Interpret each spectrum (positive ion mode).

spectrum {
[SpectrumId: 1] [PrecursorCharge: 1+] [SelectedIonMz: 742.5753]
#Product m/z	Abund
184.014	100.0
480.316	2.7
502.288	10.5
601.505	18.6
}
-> Ion formula probably C42H81NO7P+. tR 20.0 min.

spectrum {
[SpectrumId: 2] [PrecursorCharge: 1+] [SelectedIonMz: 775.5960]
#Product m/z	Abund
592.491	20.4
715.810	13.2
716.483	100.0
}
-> Ion formula probably C42H84N2O8P+. Much of the strong signal is not assigned to this ion. tR 19.4 min.

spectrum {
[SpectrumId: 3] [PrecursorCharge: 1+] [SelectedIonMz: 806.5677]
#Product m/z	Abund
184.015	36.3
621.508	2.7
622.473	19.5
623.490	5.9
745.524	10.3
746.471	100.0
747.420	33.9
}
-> Ion formula probably C46H81NO8P+. A better scan would help confirm this. Much of the strong signal is not assigned to this ion. tR 17.7 min.

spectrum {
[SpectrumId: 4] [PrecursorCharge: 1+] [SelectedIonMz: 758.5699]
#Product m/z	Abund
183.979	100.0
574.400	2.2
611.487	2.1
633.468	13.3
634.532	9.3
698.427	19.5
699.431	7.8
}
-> Ion formula probably C42H81NO8P+. A better scan would help confirm this. tR 20.2 min.
Fragment ions: 634.532: C39H73NO3P+ (C3H8O5 lost)

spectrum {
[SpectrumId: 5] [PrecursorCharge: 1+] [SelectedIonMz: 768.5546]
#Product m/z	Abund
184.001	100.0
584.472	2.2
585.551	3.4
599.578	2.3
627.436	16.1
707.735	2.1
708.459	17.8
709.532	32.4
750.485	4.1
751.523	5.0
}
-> Ion formula probably C43H79NO8P+. tR 17.8 min.
Fragment ions: 184.001: C3H7NO6P+

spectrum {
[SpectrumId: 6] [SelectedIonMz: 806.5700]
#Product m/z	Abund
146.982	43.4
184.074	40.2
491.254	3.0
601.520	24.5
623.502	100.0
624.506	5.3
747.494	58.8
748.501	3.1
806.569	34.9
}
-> Probably PC 36:3, C44H82NO8P, as [M+Na]+. tR 19.4 min.
Fragment ions: 146.982: C2H5NaO4P+ | 601.520: C39H69O4+ | 747.494: C41H73NaO8P+ (C3H9N lost) | 806.569: precursor

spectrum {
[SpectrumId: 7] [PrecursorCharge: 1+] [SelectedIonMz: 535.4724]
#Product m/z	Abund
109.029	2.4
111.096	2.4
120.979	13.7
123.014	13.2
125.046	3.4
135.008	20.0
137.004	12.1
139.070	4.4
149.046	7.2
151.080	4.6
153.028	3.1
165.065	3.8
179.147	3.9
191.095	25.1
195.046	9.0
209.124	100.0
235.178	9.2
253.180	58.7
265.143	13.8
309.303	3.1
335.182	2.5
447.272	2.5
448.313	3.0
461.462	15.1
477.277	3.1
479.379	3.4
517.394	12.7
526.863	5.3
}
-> Composition C34H63O4+; not identified further. A better scan would help confirm this. Much of the strong signal is not assigned to this ion. tR 17.9 min.

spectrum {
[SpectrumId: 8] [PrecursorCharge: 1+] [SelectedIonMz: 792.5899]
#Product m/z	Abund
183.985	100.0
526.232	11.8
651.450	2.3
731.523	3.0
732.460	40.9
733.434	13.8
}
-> Ion formula probably C46H83NO7P+. A better scan would help confirm this. Much of the strong signal is not assigned to this ion. tR 19.9 min.

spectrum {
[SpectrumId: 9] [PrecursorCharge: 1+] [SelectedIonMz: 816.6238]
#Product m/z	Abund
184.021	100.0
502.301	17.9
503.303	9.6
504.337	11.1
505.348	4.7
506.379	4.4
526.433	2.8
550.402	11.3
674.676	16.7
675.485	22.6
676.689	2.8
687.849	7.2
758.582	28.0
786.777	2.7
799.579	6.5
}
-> Ion formula probably C44H87N3O8P+. This ion alone may not settle the call. tR 19.2 min.

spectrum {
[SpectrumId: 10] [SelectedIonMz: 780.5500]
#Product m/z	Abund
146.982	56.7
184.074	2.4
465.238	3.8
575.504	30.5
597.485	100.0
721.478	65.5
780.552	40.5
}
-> Likely formula C42H80NO8P ([M+Na]+, ion C42H80NNaO8P+). Class: Glycerophospholipids. tR 19.1 min.
Fragment ions: 146.982: C2H5NaO4P+ | 721.478: C39H71NaO8P+ (C3H9N lost) | 780.552: precursor

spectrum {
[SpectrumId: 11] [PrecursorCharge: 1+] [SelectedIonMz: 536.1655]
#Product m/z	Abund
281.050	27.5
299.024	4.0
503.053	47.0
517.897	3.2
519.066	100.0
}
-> Likely siloxane background ion. A better scan would help confirm this. tR 18.5 min.

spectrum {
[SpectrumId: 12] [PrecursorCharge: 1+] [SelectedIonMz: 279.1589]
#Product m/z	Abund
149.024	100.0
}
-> [M+H]+ of C16H22O4; a weak lead is Dibutyl phthalate, CCCCOC(=O)c1ccccc1C(=O)OCCCC or something close to it. Class: Benzene and substituted derivatives. tR 17.7 min.
Fragment ions: 149.024: C8H5O3+ (C8H18O lost)
Chance of each structure for C16H22O4 [M+H]+: Dibutyl phthalate, CCCCOC(=O)c1ccccc1C(=O)OCCCC (0.52) | Diisobutyl phthalate, CC(C)COC(=O)c1ccccc1C(=O)OCC(C)C (0.07) | MEHP, CCCCC(CC)COC(=O)c1ccccc1C(=O)O (0.05) | not listed (0.36)

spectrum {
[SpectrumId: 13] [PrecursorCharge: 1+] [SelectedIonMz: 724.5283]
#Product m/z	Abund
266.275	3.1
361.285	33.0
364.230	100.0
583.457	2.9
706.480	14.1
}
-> Ion formula probably C41H75NO7P+. Class: Glycerophospholipids. A better scan would help confirm this. tR 20.1 min.

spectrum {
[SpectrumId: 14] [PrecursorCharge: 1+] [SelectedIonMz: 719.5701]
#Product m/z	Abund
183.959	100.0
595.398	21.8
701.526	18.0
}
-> Ion formula probably C39H80N2O7P+. A better scan would help confirm this. Much of the strong signal is not assigned to this ion. tR 17.6 min.

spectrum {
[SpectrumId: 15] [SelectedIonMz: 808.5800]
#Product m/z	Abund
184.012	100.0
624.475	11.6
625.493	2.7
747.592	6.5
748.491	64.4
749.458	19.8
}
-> Tentatively the lipid PC 38:6 (C46H80NO8P, [M+H]+). What was isolated is the M+2 isotope of that ion. tR 19.6 min.

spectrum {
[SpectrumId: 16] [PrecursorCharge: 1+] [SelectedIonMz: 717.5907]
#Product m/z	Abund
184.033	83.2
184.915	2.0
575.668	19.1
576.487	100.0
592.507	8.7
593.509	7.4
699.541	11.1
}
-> Composition C40H82N2O6P+; not identified further. A better scan would help confirm this. Much of the strong signal is not assigned to this ion. tR 19.3 min.

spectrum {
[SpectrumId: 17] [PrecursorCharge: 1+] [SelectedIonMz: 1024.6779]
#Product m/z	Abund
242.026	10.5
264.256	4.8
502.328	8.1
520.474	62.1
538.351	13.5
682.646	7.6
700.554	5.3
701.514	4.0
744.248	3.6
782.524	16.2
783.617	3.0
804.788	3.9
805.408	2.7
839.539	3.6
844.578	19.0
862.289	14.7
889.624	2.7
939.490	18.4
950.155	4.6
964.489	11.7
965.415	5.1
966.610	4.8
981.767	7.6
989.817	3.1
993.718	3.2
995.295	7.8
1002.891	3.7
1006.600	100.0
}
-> Ion formula probably C52H98NO18+. A better scan would help confirm this. Much of the strong signal is not assigned to this ion. tR 17.7 min.

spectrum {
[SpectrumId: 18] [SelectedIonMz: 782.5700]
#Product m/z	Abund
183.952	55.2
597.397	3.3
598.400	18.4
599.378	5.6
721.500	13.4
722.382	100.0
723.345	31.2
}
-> Ion formula probably C44H81NO8P+. A better scan would help confirm this. Much of the strong signal is not assigned to this ion. tR 19.0 min.

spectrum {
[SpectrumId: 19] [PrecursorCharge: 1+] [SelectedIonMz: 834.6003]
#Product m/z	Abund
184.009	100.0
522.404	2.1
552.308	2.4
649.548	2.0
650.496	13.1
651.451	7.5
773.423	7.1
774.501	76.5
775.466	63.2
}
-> Composition C48H85NO8P+; not identified further. A better scan would help confirm this. Much of the strong signal is not assigned to this ion. tR 19.7 min.

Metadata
Sample origin: Homo sapiens
Instrument: LTQ Velos ETD
Run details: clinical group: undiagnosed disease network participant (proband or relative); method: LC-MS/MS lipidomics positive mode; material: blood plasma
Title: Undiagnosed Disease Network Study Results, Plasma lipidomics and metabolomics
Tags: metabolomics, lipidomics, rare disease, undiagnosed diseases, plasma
